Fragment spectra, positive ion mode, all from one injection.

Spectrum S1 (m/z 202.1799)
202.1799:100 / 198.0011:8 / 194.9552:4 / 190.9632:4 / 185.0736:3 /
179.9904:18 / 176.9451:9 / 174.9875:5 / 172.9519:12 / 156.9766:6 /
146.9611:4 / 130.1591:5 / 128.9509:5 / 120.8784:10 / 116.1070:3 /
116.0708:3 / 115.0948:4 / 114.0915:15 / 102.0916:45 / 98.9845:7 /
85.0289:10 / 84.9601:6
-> [M+H]+ of C11H23NO2; a weak lead is 4-Hydroxy-1-(2-hydroxyethyl)-2,2,6,6-tetramethylpiperidine, CC1(C)CC(O)CC(C)(C)N1CCO or something close to it. It comes off at 0.4 min.

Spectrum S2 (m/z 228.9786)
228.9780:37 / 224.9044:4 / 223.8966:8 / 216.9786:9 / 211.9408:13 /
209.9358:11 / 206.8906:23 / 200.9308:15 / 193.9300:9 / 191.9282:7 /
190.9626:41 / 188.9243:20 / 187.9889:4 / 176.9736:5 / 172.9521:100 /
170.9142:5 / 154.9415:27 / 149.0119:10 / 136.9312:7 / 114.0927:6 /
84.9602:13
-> Likely inorganic or metal-containing ion. It comes off at 0.4 min.

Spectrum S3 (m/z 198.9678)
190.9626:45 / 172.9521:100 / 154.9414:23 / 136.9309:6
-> Likely inorganic or metal-containing ion. It comes off at 0.4 min.

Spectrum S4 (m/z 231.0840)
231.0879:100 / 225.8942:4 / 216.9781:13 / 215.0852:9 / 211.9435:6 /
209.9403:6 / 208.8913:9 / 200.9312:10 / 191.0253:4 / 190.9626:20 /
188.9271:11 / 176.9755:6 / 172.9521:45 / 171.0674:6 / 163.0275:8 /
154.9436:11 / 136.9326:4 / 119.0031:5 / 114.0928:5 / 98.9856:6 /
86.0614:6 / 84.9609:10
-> Fragments with one fitting formula: 86.0614 C4H8NO+. Formula: undetermined. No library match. It comes off at 0.4 min.

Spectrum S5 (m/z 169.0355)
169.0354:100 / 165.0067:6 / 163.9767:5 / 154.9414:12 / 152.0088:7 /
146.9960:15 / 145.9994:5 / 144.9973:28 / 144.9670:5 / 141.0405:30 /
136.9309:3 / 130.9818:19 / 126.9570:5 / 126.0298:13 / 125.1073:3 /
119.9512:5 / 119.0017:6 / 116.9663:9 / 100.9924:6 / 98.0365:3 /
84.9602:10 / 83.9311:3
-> [M+H]+ of C5H4N4O3; a weak lead is Uric acid, O=c1[nH]c(=O)c2[nH]c(O)nc2[nH]1 or something close to it. It comes off at 0.4 min.

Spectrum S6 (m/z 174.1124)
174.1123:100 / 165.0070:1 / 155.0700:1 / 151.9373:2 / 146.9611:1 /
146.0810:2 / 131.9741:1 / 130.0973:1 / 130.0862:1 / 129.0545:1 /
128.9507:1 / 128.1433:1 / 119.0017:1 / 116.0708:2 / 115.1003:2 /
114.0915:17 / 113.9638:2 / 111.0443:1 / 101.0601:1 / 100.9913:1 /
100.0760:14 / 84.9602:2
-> C8H16NO3+; most likely C8H15NO3 as [M+H]+. No structure assigned. It comes off at 0.4 min.
Annotated peaks: 174.1123: precursor | 146.0810: C6H12NO3+ (C2H4 lost) | 130.0862: C6H12NO2+ (C2H4O lost) | 129.0545: C6H9O3+ (C2H7N lost) | 116.0708: C5H10NO2+ (C3H6O lost) | 114.0915: C6H12NO+ (C2H4O2 lost) | 111.0443: C6H7O2+ (C2H9NO lost) | 101.0601: C5H9O2+ (C3H7NO lost) | 100.0760: C5H10NO+ (C3H6O2 lost)

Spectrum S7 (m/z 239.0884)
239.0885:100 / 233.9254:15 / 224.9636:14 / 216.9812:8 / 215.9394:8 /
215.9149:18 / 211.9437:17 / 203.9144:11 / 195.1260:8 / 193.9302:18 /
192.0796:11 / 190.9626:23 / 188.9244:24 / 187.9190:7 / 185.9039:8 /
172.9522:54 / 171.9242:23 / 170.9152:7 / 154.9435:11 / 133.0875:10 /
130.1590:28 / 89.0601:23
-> Fragments with one fitting formula: 89.0601 C4H9O2+. Formula: undetermined. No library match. It comes off at 0.4 min.

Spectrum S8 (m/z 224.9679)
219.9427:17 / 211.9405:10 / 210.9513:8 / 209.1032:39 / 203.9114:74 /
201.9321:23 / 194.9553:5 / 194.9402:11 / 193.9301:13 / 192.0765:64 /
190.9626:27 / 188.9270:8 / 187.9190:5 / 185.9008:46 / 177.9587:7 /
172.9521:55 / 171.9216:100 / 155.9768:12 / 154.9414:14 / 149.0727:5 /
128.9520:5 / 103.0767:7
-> Likely inorganic or metal-containing ion. It comes off at 0.4 min.

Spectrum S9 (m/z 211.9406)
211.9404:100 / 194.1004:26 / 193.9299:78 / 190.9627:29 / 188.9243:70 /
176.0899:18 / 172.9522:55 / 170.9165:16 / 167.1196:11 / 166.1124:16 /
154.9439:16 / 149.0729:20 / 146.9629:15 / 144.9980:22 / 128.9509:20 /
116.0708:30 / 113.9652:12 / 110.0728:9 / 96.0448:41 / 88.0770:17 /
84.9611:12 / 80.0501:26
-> Probably not a sample metabolite as such: iron adduct ion, FeC3H7NO4Cl+. This scan alone may not settle the call. It comes off at 0.4 min.

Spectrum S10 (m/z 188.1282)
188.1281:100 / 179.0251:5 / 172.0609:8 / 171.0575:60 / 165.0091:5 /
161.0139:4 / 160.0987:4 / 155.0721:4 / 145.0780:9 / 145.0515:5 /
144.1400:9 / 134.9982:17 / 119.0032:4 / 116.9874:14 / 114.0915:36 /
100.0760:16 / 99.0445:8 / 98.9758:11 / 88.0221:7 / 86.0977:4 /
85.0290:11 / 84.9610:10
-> C9H18NO3+; most likely C9H17NO3 as [M+H]+. No structure assigned. It comes off at 0.4 min.

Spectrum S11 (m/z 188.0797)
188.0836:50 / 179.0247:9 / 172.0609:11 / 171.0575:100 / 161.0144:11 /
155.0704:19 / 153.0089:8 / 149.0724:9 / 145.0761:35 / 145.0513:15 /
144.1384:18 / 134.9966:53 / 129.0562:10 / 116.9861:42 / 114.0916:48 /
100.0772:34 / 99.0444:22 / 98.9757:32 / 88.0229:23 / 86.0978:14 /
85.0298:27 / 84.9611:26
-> Best ion formula, uncertain: C8H11N3NaO+. Another ion of the same compound would help confirm this. Some main peaks are unassigned, so the spectrum may be mixed. It comes off at 0.5 min.

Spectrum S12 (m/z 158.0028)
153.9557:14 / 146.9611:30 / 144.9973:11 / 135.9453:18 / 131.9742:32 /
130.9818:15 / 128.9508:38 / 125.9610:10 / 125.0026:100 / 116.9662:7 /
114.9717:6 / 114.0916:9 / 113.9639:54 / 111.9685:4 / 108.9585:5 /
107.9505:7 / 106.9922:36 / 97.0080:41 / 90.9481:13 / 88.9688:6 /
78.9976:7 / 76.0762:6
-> Likely inorganic or metal-containing ion. It comes off at 0.5 min.

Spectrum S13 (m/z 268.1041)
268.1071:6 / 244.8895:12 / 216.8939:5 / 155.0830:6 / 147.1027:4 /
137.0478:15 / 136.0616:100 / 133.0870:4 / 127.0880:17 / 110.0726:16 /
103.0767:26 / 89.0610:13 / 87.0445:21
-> [M+H]+ of C10H13N5O4; a weak lead is Adenosine, Nc1ncnc2c1ncn2C1OC(CO)C(O)C1O or something close to it. Class: Purine nucleosides. It comes off at 0.5 min.
Candidates for C10H13N5O4 [M+H]+, with the chance of each: Adenosine, Nc1ncnc2c1ncn2C1OC(CO)C(O)C1O (0.17) | something else (0.83)
Annotated peaks: 268.1071: precursor | 127.0880: C6H11N2O+ | 110.0726: C5H8N3+ | 103.0767: C5H11O2+ | 89.0610: C4H9O2+ | 87.0445: C4H7O2+

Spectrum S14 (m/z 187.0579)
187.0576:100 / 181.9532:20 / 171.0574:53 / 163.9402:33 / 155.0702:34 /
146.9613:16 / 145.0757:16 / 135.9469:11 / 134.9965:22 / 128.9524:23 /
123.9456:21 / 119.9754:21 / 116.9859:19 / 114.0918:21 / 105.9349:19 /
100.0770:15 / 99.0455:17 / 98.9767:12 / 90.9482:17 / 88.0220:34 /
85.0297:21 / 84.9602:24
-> Best ion formula, uncertain: C6H12NaO5+. This scan alone may not settle the call. Some main peaks are unassigned, so the spectrum may be mixed. It comes off at 0.5 min.

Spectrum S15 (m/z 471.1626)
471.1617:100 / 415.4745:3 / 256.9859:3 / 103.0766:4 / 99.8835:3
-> Tentatively 1,4,7,14,17,20-hexaoxacyclohexacosane-8,13,21,26-tetrone, O=C1CCCCC(=O)OCCOCCOC(=O)CCCCC(=O)OCCOCCO1 (C20H32O10, [M+K]+). Class: Carboxylic acids and derivatives. Another ion of the same compound would help confirm this. It comes off at 0.5 min.
Annotated peaks: 471.1617: precursor | 256.9859: C11H6KO5+ | 103.0766: C5H11O2+

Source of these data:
Sample origin: Homo sapiens
Acquired on: Q Exactive
Preparation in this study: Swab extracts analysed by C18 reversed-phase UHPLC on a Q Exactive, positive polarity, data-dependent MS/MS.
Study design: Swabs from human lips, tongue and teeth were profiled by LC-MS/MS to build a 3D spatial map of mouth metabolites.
Method: C18 RP-UHPLC, Q Exactive, positive mode
Material: mouth swab
Data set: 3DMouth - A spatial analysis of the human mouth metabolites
Keywords: Human, Swab, Mouth, Teeth
